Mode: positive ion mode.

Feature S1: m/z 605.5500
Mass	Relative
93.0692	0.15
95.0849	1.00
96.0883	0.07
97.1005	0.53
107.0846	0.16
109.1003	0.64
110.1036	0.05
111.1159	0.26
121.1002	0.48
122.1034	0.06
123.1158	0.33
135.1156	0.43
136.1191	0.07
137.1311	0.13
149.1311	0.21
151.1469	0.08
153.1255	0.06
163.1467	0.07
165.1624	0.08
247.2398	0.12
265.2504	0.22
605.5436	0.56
Fragments with one fitting formula: 165.1624 C12H21+, 163.1467 C12H19+, 151.1469 C11H19+, 149.1311 C11H17+, 137.1311 C10H17+, 135.1156 C10H15+, 123.1158 C9H15+, 121.1002 C9H13+, 111.1159 C8H15+, 109.1003 C8H13+, 107.0846 C8H11+, 97.1005 C7H13+, 95.0849 C7H11+, 93.0692 C7H9+. Formula: undetermined. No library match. RT = 46.0 min

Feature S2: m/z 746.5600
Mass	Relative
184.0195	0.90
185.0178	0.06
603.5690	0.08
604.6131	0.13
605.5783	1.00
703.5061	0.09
Tentative composition C41H81NO8P+. This scan alone may not settle the call. RT = 46.1 min

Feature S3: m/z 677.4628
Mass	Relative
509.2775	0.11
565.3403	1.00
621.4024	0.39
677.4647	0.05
Tentative composition C43H66O4P+. RT = 46.2 min.
Peak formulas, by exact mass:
677.4647 C43H66O4P+ (precursor)
621.4024 C39H58O4P+ (C4H8 lost)
565.3403 C35H50O4P+
509.2775 C31H42O4P+

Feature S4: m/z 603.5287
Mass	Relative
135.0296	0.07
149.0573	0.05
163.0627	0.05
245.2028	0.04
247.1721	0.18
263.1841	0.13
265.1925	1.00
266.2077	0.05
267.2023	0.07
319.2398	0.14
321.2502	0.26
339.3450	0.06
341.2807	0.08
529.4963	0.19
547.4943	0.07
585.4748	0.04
Likely formula C39H72O5 ([M+H-H2O]+, ion C39H71O4+). Class: Glycerolipids. This scan alone may not settle the call. RT = 46.3 min.
Peak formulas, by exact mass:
529.4963 C36H65O2+ (C3H6O2 lost)
319.2398 C24H31+
265.1925 C20H25+

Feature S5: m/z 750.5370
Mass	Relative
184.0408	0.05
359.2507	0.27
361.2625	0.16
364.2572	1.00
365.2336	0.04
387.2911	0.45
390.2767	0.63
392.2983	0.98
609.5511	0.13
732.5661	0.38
Ion formula C43H77NO7P+; adduct and structure open. Class: Glycerophospholipids. This scan alone may not settle the call. RT = 46.5 min.
Peak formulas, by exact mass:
390.2767 C27H36NO+
387.2911 C28H37N+•
364.2572 C18H39NO4P+

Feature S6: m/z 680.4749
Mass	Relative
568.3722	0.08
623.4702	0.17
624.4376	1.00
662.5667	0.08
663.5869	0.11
Tentative composition C42H67NO4P+. Another ion of the same compound would help confirm this. RT = 47.0 min

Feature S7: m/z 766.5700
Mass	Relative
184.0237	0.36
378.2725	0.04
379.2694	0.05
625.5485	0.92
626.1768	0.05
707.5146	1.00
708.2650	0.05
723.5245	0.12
Tentative composition C44H81NO7P+. RT = 47.1 min

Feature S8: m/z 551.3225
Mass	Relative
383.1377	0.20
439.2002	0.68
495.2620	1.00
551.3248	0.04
Likely formula C34H47O4P ([M+H]+, ion C34H48O4P+). RT = 47.2 min.
Chance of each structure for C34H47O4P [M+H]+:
bis(2,4-ditert-butylphenyl) phenyl phosphate, CC(C)(C)c1ccc(OP(=O)(Oc2ccccc2)Oc2ccc(C(C)(C)C)cc2C(C)(C)C)c(C(C)(C)C)c1: 0.16
CC(C)(C)c1ccc(OP(=O)(Oc2ccc(C(C)(C)C)cc2)Oc2ccc(C(C)(C)C)cc2C(C)(C)C)cc1 (in silico): 0.03
none of these: 0.81
Peak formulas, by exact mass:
551.3248 C34H48O4P+ (precursor)
495.2620 C30H40O4P+ (C4H8 lost)
439.2002 C26H32O4P+
383.1377 C22H24O4P+

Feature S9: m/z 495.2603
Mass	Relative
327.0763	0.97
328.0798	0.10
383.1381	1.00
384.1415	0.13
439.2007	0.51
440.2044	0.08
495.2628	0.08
[M+H]+ of C30H39O4P; a weak lead is tris(4-tert-butylphenyl) phosphate, CC(C)(C)c1ccc(OP(=O)(Oc2ccc(C(C)(C)C)cc2)Oc2ccc(C(C)(C)C)cc2)cc1 or something close to it. Class: Organic phosphoric acids and derivatives. RT = 47.2 min.
Chance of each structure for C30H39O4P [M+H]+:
tris(4-tert-butylphenyl) phosphate, CC(C)(C)c1ccc(OP(=O)(Oc2ccc(C(C)(C)C)cc2)Oc2ccc(C(C)(C)C)cc2)cc1: 0.49
Tris(tert-butylphenyl) phosphate, CC(C)(C)c1ccccc1OP(=O)(Oc1ccccc1C(C)(C)C)Oc1ccccc1C(C)(C)C: 0.09
tris[4-(2-methylpropyl)phenyl] phosphate, CC(C)Cc1ccc(OP(=O)(Oc2ccc(CC(C)C)cc2)Oc2ccc(CC(C)C)cc2)cc1: 0.06
none of these: 0.36
Peak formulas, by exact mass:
495.2628 C30H40O4P+ (precursor)
439.2007 C26H32O4P+ (C4H8 lost)
383.1381 C22H24O4P+
327.0763 C18H16O4P+

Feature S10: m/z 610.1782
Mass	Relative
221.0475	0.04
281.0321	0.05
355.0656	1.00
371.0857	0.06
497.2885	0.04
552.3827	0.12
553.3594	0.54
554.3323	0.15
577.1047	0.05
Reads as siloxane background ion. This scan alone may not settle the call. RT = 47.3 min

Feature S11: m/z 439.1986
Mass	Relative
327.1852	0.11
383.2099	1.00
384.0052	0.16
Tentative composition C23H32N2NaO3S+. RT = 47.3 min.
Chance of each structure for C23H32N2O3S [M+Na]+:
Zanoterone, C#CC1(O)CCC2C3CCC4Cc5nn(S(C)(=O)=O)cc5CC4(C)C3CCC21C: 0.41
none of these: 0.59
Peak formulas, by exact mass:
383.2099 C21H32N2NaOS+ (C2O2 lost)

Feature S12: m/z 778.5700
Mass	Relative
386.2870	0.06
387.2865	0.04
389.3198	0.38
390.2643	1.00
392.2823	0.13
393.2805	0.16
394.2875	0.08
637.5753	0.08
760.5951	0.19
Ion formula C45H81NO7P+; adduct and structure open. Class: Glycerophospholipids. This scan alone may not settle the call. RT = 47.4 min.
Peak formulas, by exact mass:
387.2865 C25H39O3+

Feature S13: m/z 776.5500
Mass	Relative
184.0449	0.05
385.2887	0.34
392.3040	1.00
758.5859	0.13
Tentative composition C45H79NO7P+. This scan alone may not settle the call. RT = 47.5 min

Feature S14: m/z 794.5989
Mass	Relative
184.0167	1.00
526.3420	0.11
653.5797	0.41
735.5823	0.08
Tentative composition C46H85NO7P+. This scan alone may not settle the call. RT = 47.9 min

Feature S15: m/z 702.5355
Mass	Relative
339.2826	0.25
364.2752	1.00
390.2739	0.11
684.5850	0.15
Likely formula C39H76NO7P ([M+H]+, ion C39H77NO7P+). Class: Glycerophospholipids. RT = 48.0 min.
Peak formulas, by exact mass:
390.2739 C20H41NO4P+

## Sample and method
Species: Homo sapiens
Instrument: LTQ Orbitrap Velos
Preparation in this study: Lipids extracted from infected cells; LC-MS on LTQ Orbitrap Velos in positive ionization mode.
Strain: 2B4
Time: 12 h post-infection
Treatment: icSARS-CoV delta ORF6 mutant infection
Method: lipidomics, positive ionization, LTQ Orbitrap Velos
Material: cells
Dose: MOI 5
Title: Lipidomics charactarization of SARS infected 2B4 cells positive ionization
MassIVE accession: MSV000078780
